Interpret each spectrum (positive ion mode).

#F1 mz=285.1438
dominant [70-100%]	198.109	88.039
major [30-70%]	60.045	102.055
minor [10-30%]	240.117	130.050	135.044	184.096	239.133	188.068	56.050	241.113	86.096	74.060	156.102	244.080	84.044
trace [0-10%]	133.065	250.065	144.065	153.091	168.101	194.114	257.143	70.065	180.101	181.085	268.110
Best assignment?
Losses from the precursor: C5H7NO3 to 156.102. By mass alone: 156.102 C8H14NO2+, 144.065 C6H10NO3+, 130.050 C5H8NO3+, 102.055 C4H8NO2+, 88.039 C3H6NO2+, 86.096 C5H12N+, 84.044 C4H6NO+, 74.060 C3H8NO+, 70.065 C4H8N+. Elutes at 2.5 min.

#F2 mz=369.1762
dominant [70-100%]	209.128 [C11H17N2O2+]	197.128 [C10H17N2O2+]
major [30-70%]	237.123 [C12H17N2O3+]
minor [10-30%]	266.149 [C13H20N3O3+]	221.128 [C12H17N2O2+]	214.082 [C8H12N3O4+]	110.023 [C5H4NO2+]	249.123 [C13H17N2O3+]	150.091 [C9H12NO+]	152.107 [C9H14NO+]	294.144 [C14H20N3O4+ (loss of C2H5NO2)]	180.101 [C10H14NO2+]	86.096 [C5H12N+]	156.029 [C6H6NO4+]	369.181	169.133 [C9H17N2O+]
trace [0-10%]	352.149 [C16H22N3O6+ (loss of NH3)]	265.190 [C15H25N2O2+]	154.049 [C7H8NO3+]	70.065 [C4H8N+]	205.133 [C12H17N2O+]	198.131	210.131	153.065 [C7H9N2O2+]	238.126	351.151	201.098 [C7H13N4O3+]	84.081 [C5H10N+]
Annotation?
Ion formula probably C16H25N4O6+. Elutes at 2.6 min.

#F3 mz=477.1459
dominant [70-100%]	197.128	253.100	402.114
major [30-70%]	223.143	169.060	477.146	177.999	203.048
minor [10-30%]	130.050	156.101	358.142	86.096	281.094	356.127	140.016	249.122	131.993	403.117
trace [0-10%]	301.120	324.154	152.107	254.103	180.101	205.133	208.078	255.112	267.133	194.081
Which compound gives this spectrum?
Ranked ion formulas (unconfirmed): C18H29N4O7S2+, score 0.32. Losses from the precursor: C2H5NO2 to 402.114. By mass alone: 169.060 C7H9N2O3+, 156.101 C8H14NO2+, 152.107 C9H14NO+, 130.050 C5H8NO3+, 86.096 C5H12N+. Elutes at 2.6 min.

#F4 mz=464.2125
dominant [70-100%]	289.165 [C15H21N4O2+]
major [30-70%]	464.210 [C21H30N5O7+ precursor]	281.149 [C14H21N2O4+]
minor [10-30%]	110.071 [C5H8N3+]	197.128 [C10H17N2O2+]	156.076 [C6H10N3O2+]	309.118 [C13H17N4O5+]	317.160	309.145 [C15H21N2O5+]
trace [0-10%]	263.138 [C14H19N2O3+]	290.168	235.143 [C13H19N2O2+]	124.075 [C7H10NO+]	134.071 [C7H8N3+]	265.129 [C12H17N4O3+]	198.112 [C10H16NO3+]	95.060 [C5H7N2+]
What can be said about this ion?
Ion formula probably C21H30N5O7+. Elutes at 2.7 min.

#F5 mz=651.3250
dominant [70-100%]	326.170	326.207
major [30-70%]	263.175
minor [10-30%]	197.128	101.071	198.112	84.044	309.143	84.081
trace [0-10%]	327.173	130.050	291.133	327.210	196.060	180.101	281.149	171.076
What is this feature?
By mass alone: 130.050 C5H8NO3+, 101.071 C4H9N2O+, 84.081 C5H10N+, 84.044 C4H6NO+. Elutes at 2.7 min.

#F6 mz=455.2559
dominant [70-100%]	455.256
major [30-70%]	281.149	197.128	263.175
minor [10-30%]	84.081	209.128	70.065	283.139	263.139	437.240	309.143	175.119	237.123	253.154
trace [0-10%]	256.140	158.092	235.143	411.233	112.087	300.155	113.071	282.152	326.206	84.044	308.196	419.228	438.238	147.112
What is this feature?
By mass alone: 158.092 C6H12N3O2+, 147.112 C6H15N2O2+, 113.071 C5H9N2O+, 112.087 C5H10N3+, 84.081 C5H10N+, 84.044 C4H6NO+, 70.065 C4H8N+. Elutes at 2.7 min.

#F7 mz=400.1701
dominant [70-100%]	239.138 [C12H19N2O3+]	245.076 [C9H13N2O6+]
major [30-70%]	267.133 [C13H19N2O4+]
minor [10-30%]	156.102 [C8H14NO2+]	227.066 [C9H11N2O5+]	84.044 [C4H6NO+]	194.117 [C11H16NO2+]	400.171 [C17H26N3O8+ precursor]	221.128 [C12H17N2O2+]
trace [0-10%]	86.096 [C5H12N+]	199.071 [C8H11N2O4+]	120.080 [C8H10N+]	295.128 [C14H19N2O5+]	166.122 [C10H16NO+]	70.029 [C3H4NO+]	203.066 [C7H11N2O5+]	240.142	100.039 [C4H6NO2+]	209.128 [C11H17N2O2+]	246.080	130.050 [C5H8NO3+]	88.039 [C3H6NO2+]	249.123 [C13H17N2O3+]	222.112 [C12H16NO3+]	154.049 [C7H8NO3+]	157.060 [C6H9N2O3+]
Which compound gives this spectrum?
Ion formula probably C17H26N3O8+. Elutes at 2.8 min.

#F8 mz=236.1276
dominant [70-100%]	236.127 [C13H18NO3+ precursor]	218.080
major [30-70%]	180.065 [C9H10NO3+ (loss of C4H8)]	124.112 [C8H14N+]	152.107 [C9H14NO+ (loss of C4H4O2)]
minor [10-30%]	218.113	192.065 [C10H10NO3+ (loss of C3H8)]	194.117 [C11H16NO2+ (loss of C2H2O)]	173.095 [C12H13O+ (loss of CH5NO2)]
trace [0-10%]	137.059 [C8H9O2+ (loss of C5H9NO)]	192.101 [C11H14NO2+ (loss of C2H4O)]	138.055 [C7H8NO2+ (loss of C6H10O)]	151.075 [C9H11O2+ (loss of C4H7NO)]	168.065 [C8H10NO3+ (loss of C5H8)]	190.084	148.075 [C9H10NO+ (loss of C4H8O2)]	219.083	69.070 [C5H9+]	124.075 [C7H10NO+]	179.069 [C10H11O3+ (loss of C3H7N)]	162.090 [C10H12NO+ (loss of C3H6O2)]	191.106 [C12H15O2+ (loss of CH3NO)]	217.085	153.065	209.129	189.090 [C12H13O2+ (loss of CH5NO)]	96.080 [C6H10N+]	200.070
Best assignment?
Ion formula probably C13H18NO3+. Elutes at 2.8 min.

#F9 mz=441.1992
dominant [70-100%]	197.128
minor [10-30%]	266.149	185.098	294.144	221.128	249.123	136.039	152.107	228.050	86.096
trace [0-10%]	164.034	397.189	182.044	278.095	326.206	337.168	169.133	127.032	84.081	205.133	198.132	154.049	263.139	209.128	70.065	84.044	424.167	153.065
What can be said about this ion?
By mass alone: 169.133 C9H17N2O+, 154.049 C7H8NO3+, 152.107 C9H14NO+, 86.096 C5H12N+, 84.081 C5H10N+, 84.044 C4H6NO+, 70.065 C4H8N+. Elutes at 2.8 min.

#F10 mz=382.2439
dominant [70-100%]	251.175 [C14H23N2O2+]	338.254 [C17H32N5O2+ (loss of CO2)]
major [30-70%]	252.170 [C13H22N3O2+]	382.244 [C18H32N5O4+ precursor]	197.128 [C10H17N2O2+]
minor [10-30%]	293.196 [C15H25N4O2+ (loss of C3H7NO2)]	321.228 [C17H29N4O2+ (loss of CH3NO2)]	72.081 [C4H10N+]	179.117 [C10H15N2O+]	86.096 [C5H12N+]	70.065 [C4H8N+]	339.257	276.170 [C15H22N3O2+]
trace [0-10%]	364.138	235.144 [C13H19N2O2+]	268.201 [C14H26N3O2+]	209.128 [C11H17N2O2+]	194.105	282.217 [C15H28N3O2+]	213.123 [C10H17N2O3+]	113.107 [C6H13N2+]	138.091 [C8H12NO+]	237.123 [C12H17N2O3+]
What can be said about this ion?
Ion formula probably C18H32N5O4+. Elutes at 2.8 min.

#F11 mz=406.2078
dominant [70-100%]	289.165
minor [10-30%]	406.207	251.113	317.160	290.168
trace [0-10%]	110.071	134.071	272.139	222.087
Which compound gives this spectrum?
Ranked ion formulas (unconfirmed): C19H28N5O5+, score 0.60. If right, neutral C19H27N5O5, [M+H]+. Assuming C19H28N5O5+: main product ions: 317.160 C16H21N4O3+, 289.165 C15H21N4O2+, 272.139 C15H18N3O2+, 251.113 C11H15N4O3+, 222.087 C10H12N3O3+, 134.071 C7H8N3+, 110.071 C5H8N3+. Elutes at 2.8 min.

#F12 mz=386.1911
dominant [70-100%]	231.097 [C9H15N2O5+]
major [30-70%]	253.154 [C13H21N2O3+]
minor [10-30%]	132.065 [C5H10NO3+]	281.149 [C14H21N2O4+]	209.128 [C11H17N2O2+]	58.065 [C3H8N+]	84.044 [C4H6NO+]	106.050 [C3H8NO3+]
trace [0-10%]	156.102 [C8H14NO2+]	98.060 [C5H8NO+]	144.065 [C6H10NO3+]	86.096 [C5H12N+]	208.133 [C12H18NO2+]	213.086 [C9H13N2O4+]	189.087 [C7H13N2O4+]	72.081 [C4H10N+]	232.100	386.191 [C17H28N3O7+ precursor]	237.123 [C12H17N2O3+]	116.070 [C5H10NO2+]	171.076 [C7H11N2O3+]	185.092 [C8H13N2O3+]	102.091 [C5H12NO+]
What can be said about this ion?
C17H28N3O7+; most likely C17H27N3O7 as [M+H]+. No structure assigned. Elutes at 2.9 min.

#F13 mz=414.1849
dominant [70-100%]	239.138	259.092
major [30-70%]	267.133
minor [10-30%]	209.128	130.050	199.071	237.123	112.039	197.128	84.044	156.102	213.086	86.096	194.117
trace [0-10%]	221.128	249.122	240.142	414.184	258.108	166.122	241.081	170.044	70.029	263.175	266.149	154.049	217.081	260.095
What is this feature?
Ranked ion formulas (unconfirmed): C18H28N3O8+, score 0.40. By mass alone: 170.044 C7H8NO4+, 166.122 C10H16NO+, 156.102 C8H14NO2+, 154.049 C7H8NO3+, 130.050 C5H8NO3+, 112.039 C5H6NO2+, 86.096 C5H12N+, 84.044 C4H6NO+. Elutes at 2.9 min.

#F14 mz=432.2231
dominant [70-100%]	289.165 [C15H21N4O2+]
minor [10-30%]	317.160 [C16H21N4O3+]	432.222 [C21H30N5O5+ precursor]	116.070 [C5H10NO2+]	290.168
trace [0-10%]	86.096 [C5H12N+]	291.181 [C15H23N4O2+]	70.065 [C4H8N+]	401.192	134.071 [C7H8N3+]	222.087 [C10H12N3O3+]	110.071 [C5H8N3+]
What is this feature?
C21H30N5O5+; most likely C21H29N5O5 as [M+H]+. No structure assigned. Likely class: Carboxylic acids and derivatives. Elutes at 2.9 min.

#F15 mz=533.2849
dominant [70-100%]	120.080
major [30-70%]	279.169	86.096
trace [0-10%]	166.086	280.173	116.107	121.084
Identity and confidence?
By mass alone: 120.080 C8H10N+, 86.096 C5H12N+. Elutes at 3.0 min.

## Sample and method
Organism: Alternaria
Acquired on: Q Exactive
Study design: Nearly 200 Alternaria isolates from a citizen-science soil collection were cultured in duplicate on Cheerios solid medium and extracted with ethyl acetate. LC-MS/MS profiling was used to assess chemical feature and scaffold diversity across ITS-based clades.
Material: fungal culture extract
Extract: ethyl acetate
Method: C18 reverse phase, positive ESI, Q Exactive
Time: 3 weeks
Project: Chemical and Genetic Fungal Diversity
Accession: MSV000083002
